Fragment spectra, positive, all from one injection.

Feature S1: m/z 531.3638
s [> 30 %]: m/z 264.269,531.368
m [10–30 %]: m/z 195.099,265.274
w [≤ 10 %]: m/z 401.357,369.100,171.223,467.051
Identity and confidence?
Tentative composition C30H52NaO6+. This scan alone may not settle the call. Much of the strong signal is not assigned to this ion. Retention time: 516 s.

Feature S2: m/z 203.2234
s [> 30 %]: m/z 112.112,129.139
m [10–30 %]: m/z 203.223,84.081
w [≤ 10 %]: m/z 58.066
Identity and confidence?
[M+H]+ of C10H26N4: Spermine, NCCCNCCCCNCCCN. Class: Organonitrogen compounds. Retention time: 168 s.
Assigned peaks: 203.223: C10H27N4+ precursor; 129.139: C7H17N2+ (piece *CCCCNCCCN); 84.081: C5H10N+ (C5H17N3 lost); 58.066: C3H8N+ (C7H19N3 lost)
Chance of each structure for C10H26N4 [M+H]+: Spermine, NCCCNCCCCNCCCN: 0.92; not listed: 0.08

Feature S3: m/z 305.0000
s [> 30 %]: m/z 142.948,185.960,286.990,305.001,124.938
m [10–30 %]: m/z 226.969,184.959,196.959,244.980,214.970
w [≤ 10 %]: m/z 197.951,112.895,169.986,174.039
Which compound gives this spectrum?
Reads as inorganic or metal-containing ion. Retention time: 16 s.

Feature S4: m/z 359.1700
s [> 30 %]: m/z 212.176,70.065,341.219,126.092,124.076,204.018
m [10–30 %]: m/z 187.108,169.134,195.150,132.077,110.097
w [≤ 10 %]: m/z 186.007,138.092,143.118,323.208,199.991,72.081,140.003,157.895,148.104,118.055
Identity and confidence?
Low-mass fragments fit 138.092 C8H12NO+, 126.092 C7H12NO+, 110.097 C7H12N+, 72.081 C4H10N+, 70.065 C4H8N+. Retention time: 20 s.

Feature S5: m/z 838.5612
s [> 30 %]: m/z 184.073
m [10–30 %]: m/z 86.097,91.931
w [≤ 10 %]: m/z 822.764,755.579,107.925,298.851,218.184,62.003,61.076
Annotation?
Tentative composition C46H81NO10P+. Class: Glycerophospholipids. Retention time: 503 s.
Assigned peaks: 184.073: C5H15NO4P+; 86.097: C5H12N+; 62.003: C4N+

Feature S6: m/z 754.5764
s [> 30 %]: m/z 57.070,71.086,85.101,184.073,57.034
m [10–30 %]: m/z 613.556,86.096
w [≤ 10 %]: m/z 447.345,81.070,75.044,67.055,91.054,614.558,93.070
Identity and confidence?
Tentative composition C41H82NNaO7P+. This ion alone may not settle the call. Retention time: 522 s.
Assigned peaks: 447.345: C26H48NaO4+; 93.070: C7H9+; 91.054: C7H7+; 86.096: C5H12N+; 85.101: C6H13+; 81.070: C6H9+; 75.044: C3H7O2+; 71.086: C5H11+; 67.055: C5H7+; 57.070: C4H9+; 57.034: C3H5O+

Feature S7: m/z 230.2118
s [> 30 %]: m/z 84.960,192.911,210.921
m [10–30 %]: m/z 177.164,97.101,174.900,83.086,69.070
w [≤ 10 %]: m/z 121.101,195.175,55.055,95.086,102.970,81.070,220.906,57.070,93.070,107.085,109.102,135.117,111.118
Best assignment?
Tentative composition C13H28NO2+. Much of the strong signal is not assigned to this ion. Retention time: 263 s.

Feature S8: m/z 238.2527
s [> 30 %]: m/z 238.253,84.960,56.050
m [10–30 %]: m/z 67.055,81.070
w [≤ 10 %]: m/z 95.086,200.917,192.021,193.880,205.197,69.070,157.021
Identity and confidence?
Composition C16H32N+; not identified further. Retention time: 332 s.
Assigned peaks: 238.253: C16H32N+ precursor; 95.086: C7H11+ (C9H21N lost); 81.070: C6H9+ (C10H23N lost); 69.070: C5H9+ (C11H23N lost); 67.055: C5H7+ (C11H25N lost); 56.050: C3H6N+ (C13H26 lost)

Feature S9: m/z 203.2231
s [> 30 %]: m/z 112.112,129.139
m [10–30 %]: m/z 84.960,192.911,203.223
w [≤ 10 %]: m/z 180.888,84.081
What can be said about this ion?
Tentative composition C10H27N4+. This spectrum alone may not be enough to confirm it. Much of the strong signal is not assigned to this ion. Retention time: 729 s.

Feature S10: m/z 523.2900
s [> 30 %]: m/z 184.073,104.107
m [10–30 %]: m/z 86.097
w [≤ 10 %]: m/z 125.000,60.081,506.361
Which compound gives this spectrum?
Low-mass fragments fit 104.107 C5H14NO+, 86.097 C5H12N+, 60.081 C3H10N+. Retention time: 411 s.

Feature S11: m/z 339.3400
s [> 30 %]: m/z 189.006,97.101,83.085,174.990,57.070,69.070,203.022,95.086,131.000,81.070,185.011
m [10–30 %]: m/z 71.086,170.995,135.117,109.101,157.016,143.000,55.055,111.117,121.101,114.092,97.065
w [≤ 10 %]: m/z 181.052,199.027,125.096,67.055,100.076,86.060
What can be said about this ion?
Low-mass fragments fit 135.117 C10H15+, 121.101 C9H13+, 114.092 C6H12NO+, 111.117 C8H15+, 109.101 C8H13+, 97.101 C7H13+, 95.086 C7H11+, 86.060 C4H8NO+, 83.085 C6H11+, 81.070 C6H9+, 71.086 C5H11+, 69.070 C5H9+, 67.055 C5H7+, 57.070 C4H9+, 55.055 C4H7+. Retention time: 501 s.

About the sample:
Sample origin: Mus musculus
Mass spectrometer: Q Exactive
Extract: methanol-water (1:1)
Method: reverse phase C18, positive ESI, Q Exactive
Study: ABX 3D Mouse Plates 1-16
